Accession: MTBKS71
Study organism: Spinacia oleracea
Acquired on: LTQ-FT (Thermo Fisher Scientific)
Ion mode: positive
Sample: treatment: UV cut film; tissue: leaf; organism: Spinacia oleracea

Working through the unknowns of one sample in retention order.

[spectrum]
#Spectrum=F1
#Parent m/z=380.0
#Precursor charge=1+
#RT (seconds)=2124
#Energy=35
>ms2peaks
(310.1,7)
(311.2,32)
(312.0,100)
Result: Reads as inorganic or metal-containing ion. A better scan would help confirm this.

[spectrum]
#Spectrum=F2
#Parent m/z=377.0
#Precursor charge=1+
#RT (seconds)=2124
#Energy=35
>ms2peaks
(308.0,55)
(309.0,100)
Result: Reads as inorganic or metal-containing ion. A better scan would help confirm this.

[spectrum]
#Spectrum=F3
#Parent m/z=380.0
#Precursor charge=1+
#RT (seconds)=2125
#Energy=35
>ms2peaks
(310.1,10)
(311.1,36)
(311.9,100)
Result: Reads as inorganic or metal-containing ion. A better scan would help confirm this.

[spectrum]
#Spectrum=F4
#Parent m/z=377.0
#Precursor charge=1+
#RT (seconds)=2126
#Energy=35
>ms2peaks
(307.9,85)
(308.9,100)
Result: Reads as metal adduct ion.

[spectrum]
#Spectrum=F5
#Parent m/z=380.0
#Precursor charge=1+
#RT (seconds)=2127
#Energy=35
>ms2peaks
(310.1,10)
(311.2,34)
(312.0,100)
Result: Reads as inorganic or metal-containing ion. A better scan would help confirm this.

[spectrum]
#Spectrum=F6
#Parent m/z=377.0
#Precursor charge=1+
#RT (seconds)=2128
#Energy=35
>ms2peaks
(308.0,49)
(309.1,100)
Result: Reads as inorganic or metal-containing ion. A better scan would help confirm this.

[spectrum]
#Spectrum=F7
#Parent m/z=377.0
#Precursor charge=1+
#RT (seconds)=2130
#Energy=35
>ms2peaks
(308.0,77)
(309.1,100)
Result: Reads as inorganic or metal-containing ion. A better scan would help confirm this.

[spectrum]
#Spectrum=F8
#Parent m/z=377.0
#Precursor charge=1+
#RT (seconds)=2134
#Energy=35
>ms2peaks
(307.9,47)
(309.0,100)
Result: Reads as inorganic or metal-containing ion. A better scan would help confirm this.

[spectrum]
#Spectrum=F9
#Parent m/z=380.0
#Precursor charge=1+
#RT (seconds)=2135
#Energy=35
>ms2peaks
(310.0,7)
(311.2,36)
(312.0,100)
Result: Reads as inorganic or metal-containing ion. A better scan would help confirm this.

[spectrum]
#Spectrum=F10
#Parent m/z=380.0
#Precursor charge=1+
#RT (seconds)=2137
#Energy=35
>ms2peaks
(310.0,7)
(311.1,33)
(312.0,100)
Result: Reads as inorganic or metal-containing ion. A better scan would help confirm this.

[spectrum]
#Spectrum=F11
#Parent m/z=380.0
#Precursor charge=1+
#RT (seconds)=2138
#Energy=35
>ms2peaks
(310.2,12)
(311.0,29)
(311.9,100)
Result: Reads as inorganic or metal-containing ion. A better scan would help confirm this.

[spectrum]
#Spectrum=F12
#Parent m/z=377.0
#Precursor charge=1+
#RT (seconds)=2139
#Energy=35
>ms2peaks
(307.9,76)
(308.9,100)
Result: Reads as inorganic or metal-containing ion. A better scan would help confirm this.

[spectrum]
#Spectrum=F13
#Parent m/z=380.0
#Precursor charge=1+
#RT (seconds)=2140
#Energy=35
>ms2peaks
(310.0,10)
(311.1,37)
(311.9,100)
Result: Reads as inorganic or metal-containing ion. A better scan would help confirm this.

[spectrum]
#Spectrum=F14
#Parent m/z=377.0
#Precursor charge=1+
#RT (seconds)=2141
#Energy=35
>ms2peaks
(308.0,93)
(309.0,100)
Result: Reads as inorganic or metal-containing ion. A better scan would help confirm this.

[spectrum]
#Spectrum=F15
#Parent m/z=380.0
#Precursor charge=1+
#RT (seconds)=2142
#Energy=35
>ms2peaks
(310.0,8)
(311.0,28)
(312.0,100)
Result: Reads as inorganic or metal-containing ion. A better scan would help confirm this.

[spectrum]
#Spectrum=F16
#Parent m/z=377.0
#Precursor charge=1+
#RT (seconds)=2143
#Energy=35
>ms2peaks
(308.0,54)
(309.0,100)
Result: Reads as inorganic or metal-containing ion. A better scan would help confirm this.
